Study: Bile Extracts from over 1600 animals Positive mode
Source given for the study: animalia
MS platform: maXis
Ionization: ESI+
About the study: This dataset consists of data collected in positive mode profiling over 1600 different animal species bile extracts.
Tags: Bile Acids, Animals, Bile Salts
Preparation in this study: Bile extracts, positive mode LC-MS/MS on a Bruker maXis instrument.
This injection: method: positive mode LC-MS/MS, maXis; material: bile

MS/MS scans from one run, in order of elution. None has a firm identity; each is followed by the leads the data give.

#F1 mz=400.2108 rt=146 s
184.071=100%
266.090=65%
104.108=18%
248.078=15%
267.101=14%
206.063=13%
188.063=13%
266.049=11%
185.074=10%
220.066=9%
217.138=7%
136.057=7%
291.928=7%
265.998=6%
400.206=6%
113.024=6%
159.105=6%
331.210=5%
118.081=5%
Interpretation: Ion formula probably C16H35NO8P+. A better scan would help confirm this.

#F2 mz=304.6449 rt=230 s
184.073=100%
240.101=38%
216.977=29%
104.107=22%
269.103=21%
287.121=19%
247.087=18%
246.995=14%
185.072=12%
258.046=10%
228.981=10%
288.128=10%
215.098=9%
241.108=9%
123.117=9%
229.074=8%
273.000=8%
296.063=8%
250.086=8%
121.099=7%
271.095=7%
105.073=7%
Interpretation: Small ions: 104.107 C5H14NO+.

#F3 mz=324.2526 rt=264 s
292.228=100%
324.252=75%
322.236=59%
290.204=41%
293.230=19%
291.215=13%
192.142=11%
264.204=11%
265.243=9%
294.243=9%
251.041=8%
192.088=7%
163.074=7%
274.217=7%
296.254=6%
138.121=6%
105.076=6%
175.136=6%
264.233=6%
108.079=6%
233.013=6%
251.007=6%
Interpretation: Losses from the precursor: CH4O to 292.228. Main product ions: 294.243 C18H32NO2+, 292.228 C18H30NO2+, 163.074 C10H11O2+. Composition C19H34NO3+; not identified further.

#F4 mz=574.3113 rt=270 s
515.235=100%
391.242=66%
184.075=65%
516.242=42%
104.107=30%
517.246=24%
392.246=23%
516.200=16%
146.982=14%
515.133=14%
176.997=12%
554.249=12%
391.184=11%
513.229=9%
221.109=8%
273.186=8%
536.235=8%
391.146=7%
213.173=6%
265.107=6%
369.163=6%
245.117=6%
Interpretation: Peaks explained: 515.235 C23H41NaO9P+, 146.982 C2H5NaO4P+, 104.107 C5H14NO+. Tentatively the lipid PC 18:1;O (C26H50NO9P, [M+Na]+).

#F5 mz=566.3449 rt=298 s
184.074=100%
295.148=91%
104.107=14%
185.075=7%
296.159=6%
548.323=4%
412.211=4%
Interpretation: Main product ions: 295.148 C23H19+, 104.107 C5H14NO+. Ion formula probably C27H53NO9P+.

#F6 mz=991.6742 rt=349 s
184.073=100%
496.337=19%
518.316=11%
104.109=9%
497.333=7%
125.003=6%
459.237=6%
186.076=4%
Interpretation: Composition C48H101N2O14P2+; not identified further. A better scan would help confirm this.

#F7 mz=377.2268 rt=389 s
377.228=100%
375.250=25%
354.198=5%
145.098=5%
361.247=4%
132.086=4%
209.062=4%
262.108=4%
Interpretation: Ion formula probably C20H34NaO5+. Another ion of the same compound would help confirm this.

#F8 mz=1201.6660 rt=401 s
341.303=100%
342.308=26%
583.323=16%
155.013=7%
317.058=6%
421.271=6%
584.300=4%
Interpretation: Ion formula probably C54H107O24P2+.

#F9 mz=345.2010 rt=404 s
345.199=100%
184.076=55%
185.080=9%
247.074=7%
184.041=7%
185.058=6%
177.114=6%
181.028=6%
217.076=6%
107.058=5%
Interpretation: Candidate ion formulas, none certain: C16H29N2O6+ (score 0.30, explains 63%).

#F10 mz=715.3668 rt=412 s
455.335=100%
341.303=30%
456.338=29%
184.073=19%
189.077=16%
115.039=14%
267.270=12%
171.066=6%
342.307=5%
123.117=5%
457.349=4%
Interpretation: Main product ions: 455.335 C26H47O6+, 341.303 C21H41O3+, 189.077 C8H13O5+, 115.039 C5H7O3+. Tentatively the lipid PI 23:1;O2 (C32H59O15P, [M+H]+).

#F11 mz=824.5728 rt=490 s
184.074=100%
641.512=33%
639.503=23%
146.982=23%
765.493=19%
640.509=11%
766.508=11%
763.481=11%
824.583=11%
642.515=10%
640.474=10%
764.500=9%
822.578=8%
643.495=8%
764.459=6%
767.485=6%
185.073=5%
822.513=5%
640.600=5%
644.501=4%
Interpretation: Likely the lipid PC 38:5;O (C46H82NO9P, [M+H]+). A better scan would help confirm this.

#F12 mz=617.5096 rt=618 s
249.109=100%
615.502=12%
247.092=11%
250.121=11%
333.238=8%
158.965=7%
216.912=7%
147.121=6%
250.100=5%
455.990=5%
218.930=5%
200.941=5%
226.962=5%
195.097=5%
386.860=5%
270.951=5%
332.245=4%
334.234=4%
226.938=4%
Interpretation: Candidate ion formulas, none certain: C34H69N2O7+ (score 0.11, explains 52%).
